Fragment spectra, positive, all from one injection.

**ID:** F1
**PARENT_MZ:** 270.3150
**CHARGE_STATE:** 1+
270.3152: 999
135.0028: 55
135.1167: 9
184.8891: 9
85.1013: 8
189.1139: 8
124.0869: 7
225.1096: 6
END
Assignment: Ion formula probably C18H40N+. Eluted at 11.4 min.

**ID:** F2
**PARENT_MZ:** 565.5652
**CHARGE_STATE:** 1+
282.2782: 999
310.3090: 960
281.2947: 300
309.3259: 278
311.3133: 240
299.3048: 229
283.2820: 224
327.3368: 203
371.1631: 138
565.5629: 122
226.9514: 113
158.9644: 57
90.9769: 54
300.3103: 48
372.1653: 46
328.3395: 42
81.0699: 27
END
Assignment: Peaks explained: 310.3090 C20H40NO+, 282.2782 C18H36NO+. [M+H]+ of C36H72N2O2; probably N-[2-(hexadecanoylamino)ethyl]octadecanamide, CCCCCCCCCCCCCCCCCC(=O)NCCNC(=O)CCCCCCCCCCCCCCC or a near isomer. Estimated probability 0.73. Eluted at 11.3 min.
Candidates for C36H72N2O2 [M+H]+, with the chance of each: N-[2-(hexadecanoylamino)ethyl]octadecanamide, CCCCCCCCCCCCCCCCCC(=O)NCCNC(=O)CCCCCCCCCCCCCCC: 73%; none of these: 27%

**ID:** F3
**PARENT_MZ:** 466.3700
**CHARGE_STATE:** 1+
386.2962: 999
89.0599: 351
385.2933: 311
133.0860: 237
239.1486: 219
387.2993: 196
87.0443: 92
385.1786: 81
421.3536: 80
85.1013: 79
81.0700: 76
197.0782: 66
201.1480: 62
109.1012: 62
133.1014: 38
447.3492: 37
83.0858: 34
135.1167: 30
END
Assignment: Ion C24H52NO7+, likely [M+NH4]+ of C24H48O7; structure open. Eluted at 11.3 min.

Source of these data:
Source given for the study: environmental samples
MS platform: Q Exactive
Preparation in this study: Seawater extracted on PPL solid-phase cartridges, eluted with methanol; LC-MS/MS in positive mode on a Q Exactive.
Method: positive mode
Extract: PPL solid-phase extraction
Material: seawater dissolved organic matter
Dataset: Marine DOM Hawaii K-Bay Survey
